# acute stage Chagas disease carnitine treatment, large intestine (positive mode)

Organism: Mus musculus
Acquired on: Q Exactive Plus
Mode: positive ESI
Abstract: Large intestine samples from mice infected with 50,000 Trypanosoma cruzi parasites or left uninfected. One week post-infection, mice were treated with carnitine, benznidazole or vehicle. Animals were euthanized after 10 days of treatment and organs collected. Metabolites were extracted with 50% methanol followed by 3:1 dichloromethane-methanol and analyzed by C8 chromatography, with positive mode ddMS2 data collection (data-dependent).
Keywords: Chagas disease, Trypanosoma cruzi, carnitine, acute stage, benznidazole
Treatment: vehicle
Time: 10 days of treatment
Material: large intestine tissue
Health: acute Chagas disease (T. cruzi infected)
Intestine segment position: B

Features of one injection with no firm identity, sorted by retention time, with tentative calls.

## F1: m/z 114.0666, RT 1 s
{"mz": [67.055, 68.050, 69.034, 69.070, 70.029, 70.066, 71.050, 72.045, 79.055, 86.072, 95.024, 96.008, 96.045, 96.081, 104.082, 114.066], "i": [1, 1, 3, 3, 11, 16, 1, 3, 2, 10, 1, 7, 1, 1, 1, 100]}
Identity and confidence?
Likely formula C4H7N3O ([M+H]+, ion C4H8N3O+).

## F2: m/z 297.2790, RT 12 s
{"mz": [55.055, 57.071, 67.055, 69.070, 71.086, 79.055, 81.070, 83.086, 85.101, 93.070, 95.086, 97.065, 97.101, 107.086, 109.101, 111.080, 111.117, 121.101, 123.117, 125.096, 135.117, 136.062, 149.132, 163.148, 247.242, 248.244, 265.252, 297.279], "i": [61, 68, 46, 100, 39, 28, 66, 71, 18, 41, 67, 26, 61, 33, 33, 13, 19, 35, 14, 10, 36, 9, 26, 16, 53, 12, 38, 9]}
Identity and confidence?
Tentatively the lipid FA 18:1 methyl ester (C19H36O2, [M+H]+). Estimated probability 0.64.
Assigned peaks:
  55.055 C4H7+
  57.071 C4H9+
  67.055 C5H7+
  69.070 C5H9+
  71.086 C5H11+
  79.055 C6H7+
  81.070 C6H9+
  83.086 C6H11+
  85.101 C6H13+
  93.070 C7H9+
  95.086 C7H11+
  97.065 C6H9O+
  97.101 C7H13+
  107.086 C8H11+ loss of C11H26O2
  109.101 C8H13+ loss of C11H24O2
  111.080 C7H11O+ loss of C12H26O
  111.117 C8H15+ loss of C11H22O2
  121.101 C9H13+ loss of C10H24O2
  123.117 C9H15+ loss of C10H22O2
  125.096 C8H13O+ loss of C11H24O
  135.117 C10H15+ loss of C9H22O2
  149.132 C11H17+ loss of C8H20O2
  163.148 C12H19+ loss of C7H18O2
  247.242 C18H31+ loss of CH6O2
  265.252 C18H33O+ loss of CH4O
  297.279 C19H37O2+ precursor

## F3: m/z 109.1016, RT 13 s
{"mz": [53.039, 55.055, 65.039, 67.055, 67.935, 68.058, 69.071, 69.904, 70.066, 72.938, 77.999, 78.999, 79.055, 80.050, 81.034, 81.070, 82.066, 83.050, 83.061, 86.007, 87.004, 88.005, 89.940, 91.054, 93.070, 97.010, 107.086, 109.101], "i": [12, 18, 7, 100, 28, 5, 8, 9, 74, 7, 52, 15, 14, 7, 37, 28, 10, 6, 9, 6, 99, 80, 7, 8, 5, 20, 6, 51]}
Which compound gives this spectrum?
Neutral losses: C2H4 to 81.070, C3H6 to 67.055, C4H8 to 53.039. Fragments with one fitting formula: 107.086 C8H11+, 93.070 C7H9+, 81.070 C6H9+, 79.055 C6H7+, 69.071 C5H9+, 67.055 C5H7+, 65.039 C5H5+, 55.055 C4H7+, 53.039 C4H5+.

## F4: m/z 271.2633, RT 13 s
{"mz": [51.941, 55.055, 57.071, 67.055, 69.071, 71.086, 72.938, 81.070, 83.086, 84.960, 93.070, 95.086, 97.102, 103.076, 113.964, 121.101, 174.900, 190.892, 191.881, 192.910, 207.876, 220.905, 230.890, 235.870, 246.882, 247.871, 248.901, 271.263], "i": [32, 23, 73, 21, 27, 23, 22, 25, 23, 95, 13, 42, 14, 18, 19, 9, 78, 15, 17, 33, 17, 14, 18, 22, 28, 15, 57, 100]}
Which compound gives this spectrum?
Likely formula C17H34O2 ([M+H]+, ion C17H35O2+). Some main peaks are unassigned, so the spectrum may be mixed.

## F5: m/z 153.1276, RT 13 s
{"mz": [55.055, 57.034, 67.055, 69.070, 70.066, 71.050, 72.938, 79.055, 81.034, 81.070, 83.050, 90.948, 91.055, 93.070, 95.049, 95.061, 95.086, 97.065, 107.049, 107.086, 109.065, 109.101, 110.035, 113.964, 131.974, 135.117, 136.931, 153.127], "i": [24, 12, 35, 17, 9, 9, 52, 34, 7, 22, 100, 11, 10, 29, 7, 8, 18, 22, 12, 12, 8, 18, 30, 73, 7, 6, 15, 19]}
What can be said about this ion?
Likely formula C10H16O ([M+H]+, ion C10H17O+). Estimated probability 0.84.
Assigned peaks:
  55.055 C4H7+ loss of C6H10O
  57.034 C3H5O+ loss of C7H12
  67.055 C5H7+ loss of C5H10O
  69.070 C5H9+ loss of C5H8O
  71.050 C4H7O+ loss of C6H10
  79.055 C6H7+ loss of C4H10O
  81.034 C5H5O+ loss of C5H12
  81.070 C6H9+ loss of C4H8O
  83.050 C5H7O+ loss of C5H10
  91.055 C7H7+ loss of C3H10O
  93.070 C7H9+ loss of C3H8O
  95.049 C6H7O+ loss of C4H10
  95.086 C7H11+ loss of C3H6O
  97.065 C6H9O+ loss of C4H8
  107.086 C8H11+ loss of C2H6O
  109.065 C7H9O+ loss of C3H8
  109.101 C8H13+ loss of C2H4O
  135.117 C10H15+ loss of H2O
  153.127 C10H17O+ precursor
Ranked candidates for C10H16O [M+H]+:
  0.31 2,4-Decadienal, CCCCCC=CC=CC=O
  0.04 dec-1-en-4-yn-3-ol, C=CC(O)C#CCCCCC
  0.65 not listed

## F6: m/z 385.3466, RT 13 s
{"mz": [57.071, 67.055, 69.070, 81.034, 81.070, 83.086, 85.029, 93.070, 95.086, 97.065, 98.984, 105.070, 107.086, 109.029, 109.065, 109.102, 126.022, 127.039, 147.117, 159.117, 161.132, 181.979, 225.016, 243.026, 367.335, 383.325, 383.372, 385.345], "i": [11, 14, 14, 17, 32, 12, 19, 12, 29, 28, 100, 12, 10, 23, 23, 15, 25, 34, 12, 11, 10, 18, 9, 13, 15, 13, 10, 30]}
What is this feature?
Likely formula C27H44O ([M+H]+, ion C27H45O+). Class: Steroids and steroid derivatives. Estimated probability 0.83.
Assigned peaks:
  57.071 C4H9+
  67.055 C5H7+
  69.070 C5H9+
  81.034 C5H5O+
  81.070 C6H9+
  83.086 C6H11+
  93.070 C7H9+
  95.086 C7H11+
  97.065 C6H9O+
  105.070 C8H9+
  107.086 C8H11+
  109.065 C7H9O+
  109.102 C8H13+
  147.117 C11H15+
  159.117 C12H15+
  161.132 C12H17+
  367.335 C27H43+ loss of H2O
  385.345 C27H45O+ precursor
Ranked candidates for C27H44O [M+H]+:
  0.21 Previtamin D3, CC1=C(C=CC2=CCCC3(C)C2CCC3C(C)CCCC(C)C)CC(O)CC1
  0.07 CC(C)CCCC(C)C1C(O)CC2C3CC=C4C=CCCC4(C)C3CCC21C
  0.03 6,19-cyclo-9,10-seco-5(10),7-cholestadien-3-ol, CC(C)CCCC(C)C1CCC2C(=CC3CC4=C3CC(O)CC4)CCCC21C
  0.69 not listed

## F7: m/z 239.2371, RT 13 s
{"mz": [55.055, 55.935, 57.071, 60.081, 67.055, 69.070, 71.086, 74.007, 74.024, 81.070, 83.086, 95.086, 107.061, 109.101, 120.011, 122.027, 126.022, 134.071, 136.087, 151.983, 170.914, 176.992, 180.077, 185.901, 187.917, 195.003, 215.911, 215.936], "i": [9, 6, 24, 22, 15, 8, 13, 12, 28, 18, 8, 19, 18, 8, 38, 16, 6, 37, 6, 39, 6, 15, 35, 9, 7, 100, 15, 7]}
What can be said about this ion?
Best ion formula, uncertain: C16H31O+. Some main peaks are unassigned, so the spectrum may be mixed.

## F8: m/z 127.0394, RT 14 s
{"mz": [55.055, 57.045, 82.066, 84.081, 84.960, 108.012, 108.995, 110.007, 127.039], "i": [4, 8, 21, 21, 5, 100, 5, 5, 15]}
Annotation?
Fragments with one fitting formula: 57.045 C2H5N2+.
